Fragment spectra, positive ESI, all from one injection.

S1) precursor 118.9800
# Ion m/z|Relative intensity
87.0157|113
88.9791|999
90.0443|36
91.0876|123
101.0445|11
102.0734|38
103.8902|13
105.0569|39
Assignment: Likely inorganic or metal-containing ion. This scan alone may not settle the call. (p = 0.78). Retention time: 10.2 min.

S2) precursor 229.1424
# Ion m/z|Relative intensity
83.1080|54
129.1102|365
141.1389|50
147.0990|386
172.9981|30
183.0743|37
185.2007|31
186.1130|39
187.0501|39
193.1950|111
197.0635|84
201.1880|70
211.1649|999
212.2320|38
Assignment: Composition C12H21O4+; not identified further. This scan alone may not settle the call. Much of the strong signal is not assigned to this ion. Retention time: 10.2 min.

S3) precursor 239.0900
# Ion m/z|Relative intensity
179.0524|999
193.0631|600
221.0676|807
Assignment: Ion formula probably C12H15O5+. This scan alone may not settle the call. Much of the strong signal is not assigned to this ion. Retention time: 10.2 min.

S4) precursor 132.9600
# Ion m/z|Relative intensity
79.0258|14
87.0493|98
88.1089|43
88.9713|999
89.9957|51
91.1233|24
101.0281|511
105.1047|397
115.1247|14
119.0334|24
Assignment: Likely inorganic or metal-containing ion. This scan alone may not settle the call. (p = 0.78). Retention time: 10.2 min.

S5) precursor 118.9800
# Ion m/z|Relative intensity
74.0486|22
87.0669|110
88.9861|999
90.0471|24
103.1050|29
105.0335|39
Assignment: Likely inorganic or metal-containing ion. This scan alone may not settle the call. (p = 0.78). Retention time: 10.2 min.

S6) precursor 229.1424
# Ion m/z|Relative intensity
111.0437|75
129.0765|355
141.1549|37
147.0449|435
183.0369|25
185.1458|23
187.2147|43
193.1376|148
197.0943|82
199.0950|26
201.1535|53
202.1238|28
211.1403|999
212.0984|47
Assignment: Ion formula probably C12H21O4+. Much of the strong signal is not assigned to this ion. Retention time: 10.2 min.

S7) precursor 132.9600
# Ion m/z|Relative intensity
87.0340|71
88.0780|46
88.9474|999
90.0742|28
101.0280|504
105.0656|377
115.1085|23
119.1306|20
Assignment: Likely inorganic or metal-containing ion. This scan alone may not settle the call. (p = 0.78). Retention time: 10.2 min.

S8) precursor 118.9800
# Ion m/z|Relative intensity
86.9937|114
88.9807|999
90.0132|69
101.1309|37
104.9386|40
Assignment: Likely inorganic or metal-containing ion. This scan alone may not settle the call. (p = 0.78). Retention time: 10.2 min.

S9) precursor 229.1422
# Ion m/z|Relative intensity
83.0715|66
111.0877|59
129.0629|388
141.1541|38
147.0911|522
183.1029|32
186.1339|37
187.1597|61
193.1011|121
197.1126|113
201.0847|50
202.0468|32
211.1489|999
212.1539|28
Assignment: Ion formula probably C12H21O4+. This scan alone may not settle the call. Much of the strong signal is not assigned to this ion. Retention time: 10.2 min.

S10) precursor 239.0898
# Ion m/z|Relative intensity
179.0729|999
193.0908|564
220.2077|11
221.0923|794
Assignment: Ion formula probably C12H15O5+. This scan alone may not settle the call. Much of the strong signal is not assigned to this ion. Retention time: 10.2 min.

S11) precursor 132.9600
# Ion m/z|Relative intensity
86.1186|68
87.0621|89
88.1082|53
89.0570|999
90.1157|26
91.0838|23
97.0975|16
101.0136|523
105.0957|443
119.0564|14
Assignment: Likely inorganic or metal-containing ion. This scan alone may not settle the call. (p = 0.78). Retention time: 10.2 min.

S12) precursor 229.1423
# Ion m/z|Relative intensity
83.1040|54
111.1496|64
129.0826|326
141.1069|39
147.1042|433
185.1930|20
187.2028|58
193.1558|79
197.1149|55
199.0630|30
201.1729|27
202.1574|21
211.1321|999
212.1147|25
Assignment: Ion formula probably C12H21O4+. This scan alone may not settle the call. (p = 0.72). Retention time: 10.2 min.
Assigned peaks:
211.1321: C12H19O3+ (H2O lost)

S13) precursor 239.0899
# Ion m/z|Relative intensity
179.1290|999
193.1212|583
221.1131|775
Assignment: Ion formula probably C12H15O5+. This scan alone may not settle the call. Much of the strong signal is not assigned to this ion. Retention time: 10.2 min.

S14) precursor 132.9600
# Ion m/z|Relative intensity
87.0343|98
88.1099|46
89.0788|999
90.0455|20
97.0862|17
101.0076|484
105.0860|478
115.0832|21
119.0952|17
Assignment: Likely inorganic or metal-containing ion. This scan alone may not settle the call. (p = 0.78). Retention time: 10.2 min.

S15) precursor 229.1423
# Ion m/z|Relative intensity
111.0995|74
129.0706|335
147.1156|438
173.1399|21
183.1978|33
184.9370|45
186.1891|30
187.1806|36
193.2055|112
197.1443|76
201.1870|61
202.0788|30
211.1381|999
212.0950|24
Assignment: Ion formula probably C12H21O4+. This scan alone may not settle the call. Much of the strong signal is not assigned to this ion. Retention time: 10.2 min.

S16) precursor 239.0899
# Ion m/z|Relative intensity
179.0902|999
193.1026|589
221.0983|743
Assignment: Ion formula probably C12H15O5+. This scan alone may not settle the call. Much of the strong signal is not assigned to this ion. Retention time: 10.2 min.

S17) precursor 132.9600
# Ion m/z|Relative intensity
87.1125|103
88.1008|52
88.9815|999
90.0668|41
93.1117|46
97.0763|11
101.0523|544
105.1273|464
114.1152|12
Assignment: Likely inorganic or metal-containing ion. This scan alone may not settle the call. (p = 0.78). Retention time: 10.2 min.

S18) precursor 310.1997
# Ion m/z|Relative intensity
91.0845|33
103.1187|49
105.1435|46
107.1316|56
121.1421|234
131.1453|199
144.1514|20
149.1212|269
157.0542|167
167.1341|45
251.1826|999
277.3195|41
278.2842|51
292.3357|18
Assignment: Ion formula probably C15H29NNaO4+. Another ion of the same compound would help confirm this. Much of the strong signal is not assigned to this ion. Retention time: 10.2 min.

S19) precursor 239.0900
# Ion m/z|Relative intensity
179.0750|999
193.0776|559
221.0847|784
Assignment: Ion formula probably C12H15O5+. This scan alone may not settle the call. Much of the strong signal is not assigned to this ion. Retention time: 10.2 min.

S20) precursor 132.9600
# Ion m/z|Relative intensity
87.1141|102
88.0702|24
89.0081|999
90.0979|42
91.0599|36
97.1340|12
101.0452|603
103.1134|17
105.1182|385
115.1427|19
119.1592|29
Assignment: Likely inorganic or metal-containing ion. This scan alone may not settle the call. (p = 0.78). Retention time: 10.3 min.

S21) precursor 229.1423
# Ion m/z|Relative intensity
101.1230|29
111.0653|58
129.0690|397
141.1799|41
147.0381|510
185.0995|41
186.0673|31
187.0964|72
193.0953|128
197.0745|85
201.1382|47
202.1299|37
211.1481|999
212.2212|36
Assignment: Ion formula probably C12H21O4+. This scan alone may not settle the call. Much of the strong signal is not assigned to this ion. Retention time: 10.3 min.

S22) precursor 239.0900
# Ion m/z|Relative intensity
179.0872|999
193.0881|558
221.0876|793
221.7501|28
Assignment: Ion formula probably C12H15O5+. This scan alone may not settle the call. Much of the strong signal is not assigned to this ion. Retention time: 10.3 min.

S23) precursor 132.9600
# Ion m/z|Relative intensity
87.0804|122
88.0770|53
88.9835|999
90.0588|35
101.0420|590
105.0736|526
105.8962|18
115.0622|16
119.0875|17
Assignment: Likely inorganic or metal-containing ion. This scan alone may not settle the call. (p = 0.78). Retention time: 10.3 min.

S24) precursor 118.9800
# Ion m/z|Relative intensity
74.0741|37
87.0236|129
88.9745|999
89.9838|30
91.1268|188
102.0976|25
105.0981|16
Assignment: Likely inorganic or metal-containing ion. This scan alone may not settle the call. (p = 0.78). Retention time: 10.3 min.

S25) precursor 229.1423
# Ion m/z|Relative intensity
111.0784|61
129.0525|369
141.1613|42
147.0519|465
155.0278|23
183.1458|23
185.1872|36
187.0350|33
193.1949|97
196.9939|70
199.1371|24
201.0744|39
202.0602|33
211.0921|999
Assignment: Ion formula probably C12H21O4+. This scan alone may not settle the call. Much of the strong signal is not assigned to this ion. Retention time: 10.3 min.

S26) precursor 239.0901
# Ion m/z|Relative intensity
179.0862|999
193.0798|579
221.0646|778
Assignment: Ion formula probably C12H15O5+. This scan alone may not settle the call. Much of the strong signal is not assigned to this ion. Retention time: 10.3 min.

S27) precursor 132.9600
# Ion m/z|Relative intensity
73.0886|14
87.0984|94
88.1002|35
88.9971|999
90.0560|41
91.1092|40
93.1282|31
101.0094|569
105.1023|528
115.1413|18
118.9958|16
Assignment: Likely inorganic or metal-containing ion. This scan alone may not settle the call. (p = 0.78). Retention time: 10.3 min.

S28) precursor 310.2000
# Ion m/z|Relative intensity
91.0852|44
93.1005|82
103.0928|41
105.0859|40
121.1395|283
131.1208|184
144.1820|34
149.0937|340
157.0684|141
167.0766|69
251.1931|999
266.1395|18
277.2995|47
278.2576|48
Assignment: Ion formula probably C15H29NNaO4+. Another ion of the same compound would help confirm this. Much of the strong signal is not assigned to this ion. Retention time: 10.3 min.

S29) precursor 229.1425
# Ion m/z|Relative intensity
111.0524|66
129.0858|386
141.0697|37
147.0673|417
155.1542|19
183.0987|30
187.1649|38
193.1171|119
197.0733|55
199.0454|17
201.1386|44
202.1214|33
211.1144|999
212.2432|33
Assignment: Ion formula probably C12H21O4+. This scan alone may not settle the call. Much of the strong signal is not assigned to this ion. Retention time: 10.3 min.

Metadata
Source: Homo sapiens
MS platform: LTQ Orbitrap Velos (Thermo Scientific)
Preparation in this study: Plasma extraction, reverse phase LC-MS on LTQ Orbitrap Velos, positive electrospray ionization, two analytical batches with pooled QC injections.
Material: maternal plasma
Title: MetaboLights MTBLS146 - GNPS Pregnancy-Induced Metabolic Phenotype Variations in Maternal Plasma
